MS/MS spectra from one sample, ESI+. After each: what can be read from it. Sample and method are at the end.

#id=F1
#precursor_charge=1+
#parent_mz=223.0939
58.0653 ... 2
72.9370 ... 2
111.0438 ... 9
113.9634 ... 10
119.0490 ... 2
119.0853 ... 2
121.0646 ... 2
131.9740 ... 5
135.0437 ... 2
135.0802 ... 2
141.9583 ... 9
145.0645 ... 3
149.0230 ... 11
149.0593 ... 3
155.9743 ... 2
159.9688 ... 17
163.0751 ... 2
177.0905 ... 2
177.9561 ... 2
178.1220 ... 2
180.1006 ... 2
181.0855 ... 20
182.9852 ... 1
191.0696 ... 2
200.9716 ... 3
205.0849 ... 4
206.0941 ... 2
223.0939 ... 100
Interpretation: Best ion formula, uncertain: C10H16NaO4+. This ion alone may not settle the call. Eluted at 1.5 min.

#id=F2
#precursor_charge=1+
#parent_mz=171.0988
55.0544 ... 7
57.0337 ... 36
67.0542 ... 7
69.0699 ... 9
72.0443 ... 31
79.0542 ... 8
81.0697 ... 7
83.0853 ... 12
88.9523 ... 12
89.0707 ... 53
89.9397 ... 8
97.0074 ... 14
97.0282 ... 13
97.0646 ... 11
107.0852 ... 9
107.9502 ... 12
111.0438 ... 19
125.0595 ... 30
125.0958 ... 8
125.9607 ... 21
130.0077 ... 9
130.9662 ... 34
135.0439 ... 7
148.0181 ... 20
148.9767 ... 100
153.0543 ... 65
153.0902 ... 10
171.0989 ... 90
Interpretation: Low-mass fragments fit 125.0595 C7H9O2+, 111.0438 C6H7O2+, 97.0646 C6H9O+, 97.0282 C5H5O2+. No confident formula. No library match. Eluted at 1.5 min.

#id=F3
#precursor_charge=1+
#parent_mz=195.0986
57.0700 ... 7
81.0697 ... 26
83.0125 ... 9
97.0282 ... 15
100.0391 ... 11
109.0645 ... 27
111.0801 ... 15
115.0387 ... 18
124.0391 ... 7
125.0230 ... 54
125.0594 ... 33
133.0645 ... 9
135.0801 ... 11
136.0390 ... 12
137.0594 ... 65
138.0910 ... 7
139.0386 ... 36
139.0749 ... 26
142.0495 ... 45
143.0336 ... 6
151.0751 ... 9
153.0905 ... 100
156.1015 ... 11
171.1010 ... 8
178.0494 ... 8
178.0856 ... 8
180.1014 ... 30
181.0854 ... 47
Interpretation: C9H16NaO3+; most likely C9H16O3 as [M+Na]+. No structure assigned. Eluted at 1.5 min.

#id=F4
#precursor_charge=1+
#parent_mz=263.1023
67.0542 ... 13 = C5H7+
81.0697 ... 26 = C6H9+
91.0540 ... 56 = C7H7+
93.0696 ... 8 = C7H9+
95.0853 ... 26 = C7H11+
109.1010 ... 18
120.0805 ... 8 = C8H10N+
121.1008 ... 9
123.1167 ... 11
124.0390 ... 9 = C6H6NO2+
130.0649 ... 22 = C9H8N+
133.1010 ... 9 = C10H13+
135.1165 ... 7 = C10H15+
147.1165 ... 10 = C11H15+
149.1319 ... 7
157.0756 ... 11 = C10H9N2+
158.0593 ... 6 = C10H8NO+
161.1323 ... 8
175.0863 ... 62 = C10H11N2O+
203.0812 ... 76 = C11H11N2O2+
216.0173 ... 9
217.0496 ... 9 = C12H9O4+
217.0844 ... 9
219.0646 ... 7 = C12H11O4+
223.0936 ... 100
245.0924 ... 96 = C13H13N2O3+
245.2258 ... 23
246.0952 ... 7
Interpretation: C13H15N2O4+; most likely C13H14N2O4 as [M+H]+. No structure assigned. Class: Carboxylic acids and derivatives. Eluted at 1.5 min.
Ranked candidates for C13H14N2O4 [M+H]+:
- O=C(O)CC1NC(=O)C(Cc2ccccc2)NC1=O: 0.46
- not listed: 0.54

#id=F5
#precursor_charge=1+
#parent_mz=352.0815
118.0648 ... 7 = C8H8N+
130.0648 ... 10 = C9H8N+
136.0612 ... 5
148.0750 ... 5 = C9H10NO+
151.0725 ... 2
172.0757 ... 4 = C11H10NO+
177.1021 ... 3
178.0411 ... 9 = C10H9ClN+
190.0856 ... 9 = C11H12NO2+
220.0517 ... 3
221.0469 ... 2
223.0942 ... 2
227.0134 ... 4
233.0470 ... 3
245.0238 ... 13 = C10H11Cl2N2O+
257.0236 ... 28 = C11H11Cl2N2O+
258.0048 ... 4
269.0235 ... 8 = C12H11Cl2N2O+
281.0235 ... 3
287.0340 ... 99 = C12H13Cl2N2O2+
288.0360 ... 7
299.0339 ... 100 = C13H13Cl2N2O2+
300.0375 ... 9
307.0460 ... 3
317.0444 ... 15 = C13H15Cl2N2O3+
335.0555 ... 4 = C13H17Cl2N2O4+
Interpretation: Tentatively CC(=O)Nc1ccc(C(O)C(CO)NC(=O)C(Cl)Cl)cc1 (C13H16Cl2N2O4, [M+NH4]+). Class: Benzene and substituted derivatives. Eluted at 1.5 min.
Ranked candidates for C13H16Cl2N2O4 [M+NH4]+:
- CC(=O)Nc1ccc(C(O)C(CO)NC(=O)C(Cl)Cl)cc1: 0.67
- CC(=O)Nc1cccc(C(O)C(CO)NC(=O)C(Cl)Cl)c1 (in silico): 0.03
- not listed: 0.30

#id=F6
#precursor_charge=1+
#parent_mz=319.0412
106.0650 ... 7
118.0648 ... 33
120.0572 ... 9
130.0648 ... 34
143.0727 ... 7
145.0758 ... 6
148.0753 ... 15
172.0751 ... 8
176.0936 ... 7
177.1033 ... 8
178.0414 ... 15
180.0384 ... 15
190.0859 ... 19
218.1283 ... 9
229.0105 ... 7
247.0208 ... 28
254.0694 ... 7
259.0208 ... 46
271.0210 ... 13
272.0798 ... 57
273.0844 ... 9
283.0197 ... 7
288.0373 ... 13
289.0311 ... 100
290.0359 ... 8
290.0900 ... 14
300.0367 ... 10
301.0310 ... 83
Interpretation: Reads as metal adduct ion. Eluted at 1.5 min.

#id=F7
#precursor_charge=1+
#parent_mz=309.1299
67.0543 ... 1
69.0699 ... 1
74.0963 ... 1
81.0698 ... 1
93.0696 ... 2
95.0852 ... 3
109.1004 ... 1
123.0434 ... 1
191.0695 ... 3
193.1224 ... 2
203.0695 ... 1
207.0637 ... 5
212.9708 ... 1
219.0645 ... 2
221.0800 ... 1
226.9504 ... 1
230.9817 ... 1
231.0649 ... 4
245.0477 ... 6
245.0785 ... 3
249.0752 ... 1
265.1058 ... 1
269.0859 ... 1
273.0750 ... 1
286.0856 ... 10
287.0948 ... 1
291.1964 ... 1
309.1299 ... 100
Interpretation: Best ion formula, uncertain: C14H22NaO6+. This ion alone may not settle the call. Eluted at 1.5 min.

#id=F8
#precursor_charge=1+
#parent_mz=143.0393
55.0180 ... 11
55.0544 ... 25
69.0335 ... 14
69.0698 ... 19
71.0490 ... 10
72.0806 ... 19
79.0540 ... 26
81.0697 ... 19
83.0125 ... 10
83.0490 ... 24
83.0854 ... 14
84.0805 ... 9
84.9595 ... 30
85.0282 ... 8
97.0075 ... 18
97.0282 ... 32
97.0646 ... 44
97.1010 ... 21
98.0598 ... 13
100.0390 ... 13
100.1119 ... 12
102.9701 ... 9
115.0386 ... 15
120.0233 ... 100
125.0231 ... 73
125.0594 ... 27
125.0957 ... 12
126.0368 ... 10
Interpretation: Low-mass fragments fit 98.0598 C5H8NO+, 97.0646 C6H9O+, 83.0490 C5H7O+, 81.0697 C6H9+, 79.0540 C6H7+, 71.0490 C4H7O+, 69.0698 C5H9+, 69.0335 C4H5O+. No confident formula. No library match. Eluted at 1.5 min.

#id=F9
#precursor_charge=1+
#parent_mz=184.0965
79.0541 ... 9 = C6H7+
81.0697 ... 11 = C6H9+
83.0490 ... 5 = C5H7O+
84.9595 ... 17
93.0697 ... 12 = C7H9+
95.0853 ... 6 = C7H11+
97.0646 ... 9 = C6H9O+
109.1010 ... 6 = C8H13+
113.9634 ... 11
114.9652 ... 7
119.0853 ... 8
121.0645 ... 7 = C8H9O+
121.1009 ... 10
123.0437 ... 6 = C7H7O2+
123.0800 ... 7 = C8H11O+
125.0594 ... 32 = C7H9O2+
131.9740 ... 7
132.9757 ... 5
137.0959 ... 7
139.0751 ... 44 = C8H11O2+
147.0801 ... 6
151.0723 ... 21
157.0855 ... 5 = C8H13O3+
160.9712 ... 5
165.0904 ... 18
166.0850 ... 19 = C9H12NO2+
167.0699 ... 25 = C9H11O3+
184.0961 ... 100 = C9H14NO3+ precursor
Interpretation: C9H14NO3+; most likely C9H13NO3 as [M+H]+. No structure assigned. Eluted at 1.5 min.
Ranked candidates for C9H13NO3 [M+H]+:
- 3-Aipta, CC(=O)C1=C(O)C(C(C)C)NC1=O: 0.19
- not listed: 0.81

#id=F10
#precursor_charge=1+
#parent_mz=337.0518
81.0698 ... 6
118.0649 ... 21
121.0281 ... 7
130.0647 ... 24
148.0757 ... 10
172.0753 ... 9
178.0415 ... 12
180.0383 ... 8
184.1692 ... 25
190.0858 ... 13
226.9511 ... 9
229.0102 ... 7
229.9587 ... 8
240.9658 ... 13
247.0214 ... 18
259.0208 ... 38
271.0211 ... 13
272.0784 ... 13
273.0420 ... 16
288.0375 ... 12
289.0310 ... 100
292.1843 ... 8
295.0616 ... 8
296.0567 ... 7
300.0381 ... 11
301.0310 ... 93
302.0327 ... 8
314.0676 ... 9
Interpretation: Reads as metal adduct ion. Eluted at 1.5 min.

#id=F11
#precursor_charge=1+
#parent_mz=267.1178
57.0702 ... 7 = C4H9+
67.0543 ... 5
69.0699 ... 7
70.0650 ... 9 = C4H8N+
81.0697 ... 10
83.0855 ... 4
86.0598 ... 5 = C4H8NO+
93.0698 ... 5
95.0490 ... 6
95.0853 ... 15
109.1010 ... 7
120.0805 ... 22
121.0839 ... 24
136.0616 ... 24 = C5H6N5+
139.0387 ... 6
142.0860 ... 7
175.0702 ... 8
203.0232 ... 8
205.0806 ... 100 = C6H10N6NaO+
206.0665 ... 37
207.0707 ... 9
220.1441 ... 5
221.0331 ... 7
223.0966 ... 4
237.1066 ... 16 = C7H14N6NaO2+
244.0763 ... 6
245.0471 ... 10
267.1203 ... 11
Interpretation: Best ion formula, uncertain: C8H16N6NaO3+. This scan alone may not settle the call. Eluted at 1.5 min.
Ranked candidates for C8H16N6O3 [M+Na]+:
- COCN(COC)c1nc(N)nc(NCO)n1: 0.29
- COCNc1nc(NCO)nc(NCOC)n1: 0.06
- COCNc1nc(N)nc(N(CO)COC)n1: 0.03
- not listed: 0.62

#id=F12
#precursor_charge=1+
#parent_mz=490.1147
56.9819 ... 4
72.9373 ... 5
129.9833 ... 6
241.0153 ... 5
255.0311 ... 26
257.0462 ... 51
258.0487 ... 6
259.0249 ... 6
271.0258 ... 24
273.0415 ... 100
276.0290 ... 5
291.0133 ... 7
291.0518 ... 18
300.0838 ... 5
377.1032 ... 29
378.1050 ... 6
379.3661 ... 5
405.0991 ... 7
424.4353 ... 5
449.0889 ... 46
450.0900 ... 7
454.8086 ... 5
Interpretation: Tentative formulas, best first: C23H24NO9S+ (score 0.18, explains 81%). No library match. Eluted at 1.5 min.

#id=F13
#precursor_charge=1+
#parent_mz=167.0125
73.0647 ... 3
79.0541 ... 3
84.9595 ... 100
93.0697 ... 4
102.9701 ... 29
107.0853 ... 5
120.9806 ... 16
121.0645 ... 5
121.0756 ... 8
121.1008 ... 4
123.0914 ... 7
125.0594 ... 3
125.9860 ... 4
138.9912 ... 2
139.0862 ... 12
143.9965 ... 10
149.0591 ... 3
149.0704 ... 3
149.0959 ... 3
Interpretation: Reads as inorganic or metal-containing ion. Eluted at 1.5 min.

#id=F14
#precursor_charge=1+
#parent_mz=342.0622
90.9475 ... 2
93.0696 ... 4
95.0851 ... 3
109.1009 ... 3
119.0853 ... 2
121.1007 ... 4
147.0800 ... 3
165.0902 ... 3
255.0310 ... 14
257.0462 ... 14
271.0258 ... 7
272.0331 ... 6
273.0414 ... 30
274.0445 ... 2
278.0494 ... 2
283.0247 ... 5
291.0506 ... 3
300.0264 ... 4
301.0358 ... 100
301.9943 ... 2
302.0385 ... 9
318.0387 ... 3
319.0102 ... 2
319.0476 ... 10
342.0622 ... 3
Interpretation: Likely iron adduct ion: FeC13H20NO6+. Eluted at 1.5 min.

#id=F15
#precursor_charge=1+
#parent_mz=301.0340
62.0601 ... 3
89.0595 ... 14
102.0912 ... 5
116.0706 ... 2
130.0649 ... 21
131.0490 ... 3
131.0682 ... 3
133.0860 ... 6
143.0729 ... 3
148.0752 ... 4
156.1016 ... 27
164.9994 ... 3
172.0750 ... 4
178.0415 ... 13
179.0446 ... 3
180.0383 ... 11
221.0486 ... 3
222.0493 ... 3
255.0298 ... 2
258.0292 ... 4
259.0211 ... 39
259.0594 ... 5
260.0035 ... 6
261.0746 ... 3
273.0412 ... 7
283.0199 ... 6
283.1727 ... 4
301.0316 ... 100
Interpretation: Mass differences fit HNCO to 258.0292. Low-mass fragments fit 133.0860 C6H13O3+, 116.0706 C5H10NO2+, 89.0595 C4H9O2+, 62.0601 C2H8NO+. No confident formula. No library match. Eluted at 1.6 min.

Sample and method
Organism: Alternaria
MS platform: Q Exactive
Time: 3 weeks
Method: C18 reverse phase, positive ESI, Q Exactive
Material: fungal culture extract
Extract: ethyl acetate
Study: Chemical and Genetic Fungal Diversity
Keywords: LCMS, ALTERNARIA
